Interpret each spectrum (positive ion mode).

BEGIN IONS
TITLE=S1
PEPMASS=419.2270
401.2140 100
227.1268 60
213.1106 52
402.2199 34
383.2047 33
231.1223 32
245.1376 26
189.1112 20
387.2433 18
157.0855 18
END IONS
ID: Tentative composition C20H35O9+. Retention time: 4.1 min.
Assigned peaks: 401.2140 C20H33O8+; 383.2047 C20H31O7+; 245.1376 C12H21O5+; 231.1223 C11H19O5+; 227.1268 C12H19O4+; 213.1106 C11H17O4+; 189.1112 C9H17O4+; 157.0855 C8H13O3+

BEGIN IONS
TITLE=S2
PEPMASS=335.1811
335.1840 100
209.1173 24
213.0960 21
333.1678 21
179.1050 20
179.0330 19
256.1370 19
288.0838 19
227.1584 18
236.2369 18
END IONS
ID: Tentative composition C14H27N2O7+. Another ion of the same compound would help confirm this. Retention time: 3.8 min.

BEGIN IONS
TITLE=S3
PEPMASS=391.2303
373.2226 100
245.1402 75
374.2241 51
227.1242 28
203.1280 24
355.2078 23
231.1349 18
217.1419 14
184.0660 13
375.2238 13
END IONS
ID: Likely OCCN(CCO)c1nc(N(CCO)CCO)nc(N(CCO)CCO)n1 (C15H30N6O6, [M+H]+). Retention time: 4.0 min.
Structure candidates for C15H30N6O6 [M+H]+, most likely first: OCCN(CCO)c1nc(N(CCO)CCO)nc(N(CCO)CCO)n1, p=71%; not listed, p=29%
Assigned peaks: 373.2226 C15H29N6O5+; 355.2078 C15H27N6O4+; 231.1349 C10H19N2O4+

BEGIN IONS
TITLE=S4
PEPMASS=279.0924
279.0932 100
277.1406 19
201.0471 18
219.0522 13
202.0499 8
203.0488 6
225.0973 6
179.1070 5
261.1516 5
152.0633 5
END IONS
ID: Tentative composition C18H16OP+. Retention time: 4.5 min.

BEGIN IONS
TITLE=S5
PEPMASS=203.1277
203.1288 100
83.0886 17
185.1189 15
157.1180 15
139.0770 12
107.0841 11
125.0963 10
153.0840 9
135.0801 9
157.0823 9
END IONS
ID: Tentative composition C10H19O4+. Retention time: 3.9 min.

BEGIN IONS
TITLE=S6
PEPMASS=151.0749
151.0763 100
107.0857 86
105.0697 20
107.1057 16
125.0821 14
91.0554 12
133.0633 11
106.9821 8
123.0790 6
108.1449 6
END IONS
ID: Ion formula C9H11O2+; adduct and structure open. Likely class: Benzene and substituted derivatives. A better scan would help confirm this. Retention time: 3.9 min.
Assigned peaks: 151.0763 C9H11O2+ precursor; 133.0633 C9H9O+; 123.0790 C8H11O+; 107.0857 C8H11+; 105.0697 C8H9+; 91.0554 C7H7+

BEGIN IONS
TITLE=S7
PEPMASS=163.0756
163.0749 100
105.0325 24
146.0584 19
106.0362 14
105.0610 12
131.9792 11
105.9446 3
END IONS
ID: C10H11O2+; most likely C10H10O2 as [M+H]+. No structure assigned. Retention time: 4.0 min.

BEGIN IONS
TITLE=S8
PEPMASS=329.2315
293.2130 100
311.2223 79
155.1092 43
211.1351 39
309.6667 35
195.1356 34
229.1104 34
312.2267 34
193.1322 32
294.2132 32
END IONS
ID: Tentative composition C18H33O5+. Some main peaks are unassigned, so the spectrum may be mixed. Retention time: 4.4 min.

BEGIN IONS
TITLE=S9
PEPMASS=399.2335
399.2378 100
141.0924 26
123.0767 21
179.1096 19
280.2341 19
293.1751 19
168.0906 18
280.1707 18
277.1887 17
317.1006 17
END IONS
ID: Ion formula C19H36NaO7+; adduct and structure open. Another ion of the same compound would help confirm this. Retention time: 4.0 min.

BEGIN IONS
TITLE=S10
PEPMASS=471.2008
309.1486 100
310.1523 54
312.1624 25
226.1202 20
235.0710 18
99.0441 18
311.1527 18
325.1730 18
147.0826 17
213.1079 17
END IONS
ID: Tentative composition C26H31O8+. A better scan would help confirm this. Retention time: 4.0 min.

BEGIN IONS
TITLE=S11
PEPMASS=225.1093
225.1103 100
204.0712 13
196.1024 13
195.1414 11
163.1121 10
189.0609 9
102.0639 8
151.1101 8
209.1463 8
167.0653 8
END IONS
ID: Tentative composition C10H18NaO4+. Another ion of the same compound would help confirm this. Retention time: 3.9 min.

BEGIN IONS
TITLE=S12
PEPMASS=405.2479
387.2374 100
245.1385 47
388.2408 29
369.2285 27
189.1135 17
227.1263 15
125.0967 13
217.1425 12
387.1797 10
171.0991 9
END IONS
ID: Tentative composition C20H37O8+. Retention time: 4.2 min.
Assigned peaks: 387.2374 C20H35O7+; 369.2285 C20H33O6+; 245.1385 C12H21O5+; 227.1263 C12H19O4+; 217.1425 C11H21O4+; 189.1135 C9H17O4+; 125.0967 C8H13O+

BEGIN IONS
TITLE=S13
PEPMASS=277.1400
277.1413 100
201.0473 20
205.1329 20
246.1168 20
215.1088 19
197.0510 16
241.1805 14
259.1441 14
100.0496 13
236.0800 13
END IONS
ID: Tentative composition C14H22NaO4+. Another ion of the same compound would help confirm this. Retention time: 4.5 min.

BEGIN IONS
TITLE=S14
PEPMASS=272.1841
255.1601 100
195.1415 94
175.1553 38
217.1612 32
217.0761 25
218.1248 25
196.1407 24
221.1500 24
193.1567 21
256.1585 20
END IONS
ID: Tentative composition C14H26NO4+. A better scan would help confirm this. Some main peaks are unassigned, so the spectrum may be mixed. Retention time: 4.5 min.

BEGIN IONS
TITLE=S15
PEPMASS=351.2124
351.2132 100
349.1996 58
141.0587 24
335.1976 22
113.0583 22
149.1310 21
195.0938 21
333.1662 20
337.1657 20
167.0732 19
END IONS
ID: Tentative composition C20H31O5+. A better scan would help confirm this. Retention time: 4.5 min.

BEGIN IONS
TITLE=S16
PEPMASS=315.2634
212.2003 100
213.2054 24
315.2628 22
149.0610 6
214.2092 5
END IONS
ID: Ion formula C17H35N2O3+; adduct and structure open. A better scan would help confirm this. Retention time: 4.0 min.
Structure candidates for C17H34N2O3 [M+H]+, most likely first: 2-[3-(decanoylamino)propyl-dimethylazaniumyl]acetate, CCCCCCCCCC(=O)NCCC[N+](C)(C)CC(=O)[O-], p=47%; not listed, p=53%
Assigned peaks: 315.2628 C17H35N2O3+ precursor; 212.2003 C13H26NO+; 149.0610 C9H9O2+

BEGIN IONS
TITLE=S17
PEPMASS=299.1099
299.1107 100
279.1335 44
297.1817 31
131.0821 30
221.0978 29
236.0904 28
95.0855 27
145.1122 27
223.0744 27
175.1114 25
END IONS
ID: Tentative composition C12H20NaO7+. Another ion of the same compound would help confirm this. Some main peaks are unassigned, so the spectrum may be mixed. Retention time: 3.9 min.

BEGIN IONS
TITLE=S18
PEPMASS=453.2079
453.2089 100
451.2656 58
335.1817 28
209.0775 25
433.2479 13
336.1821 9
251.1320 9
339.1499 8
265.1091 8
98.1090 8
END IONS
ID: Tentative composition C21H34NaO9+. Another ion of the same compound would help confirm this. Retention time: 4.1 min.

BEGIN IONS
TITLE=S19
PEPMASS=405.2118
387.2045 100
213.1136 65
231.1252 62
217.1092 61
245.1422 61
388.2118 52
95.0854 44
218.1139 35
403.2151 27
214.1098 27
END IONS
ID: Mass differences fit H2O to 387.2045. Formula candidates: C20H29N4O5+ (score 0.41, explains 83%). Retention time: 3.9 min.

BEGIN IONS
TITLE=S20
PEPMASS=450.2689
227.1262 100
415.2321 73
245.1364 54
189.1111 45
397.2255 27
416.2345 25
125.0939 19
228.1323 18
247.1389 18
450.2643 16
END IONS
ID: Tentative composition C21H40NO9+. Retention time: 4.4 min.
Assigned peaks: 415.2321 C21H35O8+; 397.2255 C21H33O7+; 245.1364 C12H21O5+; 227.1262 C12H19O4+; 189.1111 C9H17O4+

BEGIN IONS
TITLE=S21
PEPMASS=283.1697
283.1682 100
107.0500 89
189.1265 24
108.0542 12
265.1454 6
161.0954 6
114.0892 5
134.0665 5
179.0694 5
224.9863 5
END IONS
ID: C19H23O2+; most likely C19H22O2 as [M+H]+. No structure assigned. Retention time: 4.3 min.
Assigned peaks: 283.1682 C19H23O2+ precursor; 189.1265 C13H17O+; 161.0954 C11H13O+; 107.0500 C7H7O+

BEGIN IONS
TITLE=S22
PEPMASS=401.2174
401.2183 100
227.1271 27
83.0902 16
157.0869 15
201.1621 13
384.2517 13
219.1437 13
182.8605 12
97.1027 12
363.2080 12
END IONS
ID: Tentative composition C20H33O8+. Another ion of the same compound would help confirm this. Retention time: 4.1 min.

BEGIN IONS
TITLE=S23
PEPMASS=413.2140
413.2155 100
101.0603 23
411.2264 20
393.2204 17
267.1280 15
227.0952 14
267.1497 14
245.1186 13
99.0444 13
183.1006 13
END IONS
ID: Ion formula C19H34NaO8+; adduct and structure open. Another ion of the same compound would help confirm this. Retention time: 3.9 min.

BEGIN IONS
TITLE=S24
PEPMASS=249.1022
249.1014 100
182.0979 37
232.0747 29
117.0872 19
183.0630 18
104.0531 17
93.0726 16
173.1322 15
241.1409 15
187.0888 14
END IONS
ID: Tentative composition C16H13N2O+. Retention time: 4.1 min.

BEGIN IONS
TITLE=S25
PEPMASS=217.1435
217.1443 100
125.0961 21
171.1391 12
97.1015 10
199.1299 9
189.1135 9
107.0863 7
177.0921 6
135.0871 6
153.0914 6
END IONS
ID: C11H21O4+; most likely C11H20O4 as [M+H]+. No structure assigned. Retention time: 4.3 min.
Structure candidates for C11H20O4 [M+H]+, most likely first: azelaic acid monoethyl ester, CCOC(=O)CCCCCCCC(=O)O, p=18%; not listed, p=82%
Assigned peaks: 217.1443 C11H21O4+ precursor; 189.1135 C9H17O4+; 171.1391 C10H19O2+; 153.0914 C9H13O2+; 125.0961 C8H13O+; 107.0863 C8H11+; 97.1015 C7H13+

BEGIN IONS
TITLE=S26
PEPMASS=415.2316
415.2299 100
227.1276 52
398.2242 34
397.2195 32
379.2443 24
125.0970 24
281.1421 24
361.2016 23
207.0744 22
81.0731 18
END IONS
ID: Ion formula C21H35O8+; adduct and structure open. A better scan would help confirm this. Some main peaks are unassigned, so the spectrum may be mixed. Retention time: 4.3 min.

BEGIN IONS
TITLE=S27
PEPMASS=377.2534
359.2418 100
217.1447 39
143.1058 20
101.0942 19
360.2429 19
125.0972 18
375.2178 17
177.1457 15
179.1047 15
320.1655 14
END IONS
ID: Ion formula C19H37O7+; adduct and structure open. A better scan would help confirm this. Retention time: 4.0 min.

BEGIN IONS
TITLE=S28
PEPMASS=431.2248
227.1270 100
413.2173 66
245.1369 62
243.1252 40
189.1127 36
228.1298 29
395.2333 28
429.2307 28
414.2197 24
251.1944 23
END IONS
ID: Tentative composition C21H35O9+. A better scan would help confirm this. Some main peaks are unassigned, so the spectrum may be mixed. Retention time: 4.1 min.

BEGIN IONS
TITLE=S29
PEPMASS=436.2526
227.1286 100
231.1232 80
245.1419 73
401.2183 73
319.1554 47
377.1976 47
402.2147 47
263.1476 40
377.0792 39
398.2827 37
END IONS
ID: Ion formula C20H38NO9+; adduct and structure open. A better scan would help confirm this. Retention time: 4.1 min.
Assigned peaks: 402.2147 C19H32NO8+; 401.2183 C20H33O8+; 319.1554 C18H23O5+; 263.1476 C12H23O6+; 231.1232 C11H19O5+; 227.1286 C12H19O4+

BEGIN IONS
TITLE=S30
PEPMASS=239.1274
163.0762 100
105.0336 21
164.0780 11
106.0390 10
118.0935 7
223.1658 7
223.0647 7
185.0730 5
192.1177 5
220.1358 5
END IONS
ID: C13H19O4+; most likely C13H18O4 as [M+H]+. No structure assigned. Likely class: Benzene and substituted derivatives. A better scan would help confirm this. Retention time: 4.0 min.
Structure candidates for C13H18O4 [M+H]+, most likely first: 1-(2-hydroxypropoxy)propan-2-yl benzoate, CC(O)COCC(C)OC(=O)c1ccccc1, p=17%; 1-(1-hydroxypropan-2-yloxy)propan-2-yl benzoate, CC(CO)OCC(C)OC(=O)c1ccccc1, p=8%; 2-(2-hydroxypropoxy)propyl benzoate, CC(O)COC(C)COC(=O)c1ccccc1, p=8%; 3-(3-hydroxypropoxy)propyl benzoate, O=C(OCCCOCCCO)c1ccccc1, p=5%; 2-(1-hydroxypropan-2-yloxy)propyl benzoate, CC(CO)OC(C)COC(=O)c1ccccc1, p=4%; not listed, p=58%
Assigned peaks: 163.0762 C10H11O2+; 105.0336 C7H5O+

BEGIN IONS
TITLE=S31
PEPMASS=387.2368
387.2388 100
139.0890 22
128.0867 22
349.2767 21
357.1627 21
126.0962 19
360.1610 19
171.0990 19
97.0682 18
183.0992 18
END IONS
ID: Ion formula C20H35O7+; adduct and structure open. Another ion of the same compound would help confirm this. Some main peaks are unassigned, so the spectrum may be mixed. Retention time: 4.1 min.

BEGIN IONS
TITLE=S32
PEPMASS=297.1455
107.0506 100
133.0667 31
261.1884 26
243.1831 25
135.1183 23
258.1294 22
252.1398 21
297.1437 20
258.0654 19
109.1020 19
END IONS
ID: Ion formula C19H21O3+; adduct and structure open. A better scan would help confirm this. Some main peaks are unassigned, so the spectrum may be mixed. Retention time: 4.4 min.

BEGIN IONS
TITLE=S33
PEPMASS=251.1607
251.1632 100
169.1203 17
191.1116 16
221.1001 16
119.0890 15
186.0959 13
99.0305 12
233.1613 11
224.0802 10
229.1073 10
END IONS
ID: Tentative composition C15H23O3+. A better scan would help confirm this. Retention time: 3.9 min.

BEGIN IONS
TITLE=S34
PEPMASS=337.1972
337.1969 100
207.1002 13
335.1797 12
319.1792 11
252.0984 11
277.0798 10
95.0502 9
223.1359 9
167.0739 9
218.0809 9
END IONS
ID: Likely C1CN(c2nc(N3CCOCC3)nc(N3CCOCC3)n2)CCO1 (C15H24N6O3, [M+H]+). A better scan would help confirm this. Retention time: 4.0 min.
Structure candidates for C15H24N6O3 [M+H]+, most likely first: C1CN(c2nc(N3CCOCC3)nc(N3CCOCC3)n2)CCO1, p=71%; not listed, p=29%
Assigned peaks: 337.1969 C15H25N6O3+ precursor; 218.0809 C12H12NO3+; 95.0502 C6H7O+

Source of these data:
Source: Homo sapiens
Mass spectrometer: maXis
Time: Week 10
Clinical group: healthy
Method: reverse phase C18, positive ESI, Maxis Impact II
Material: skin swab, upper back
Title: Lululemon clothes study
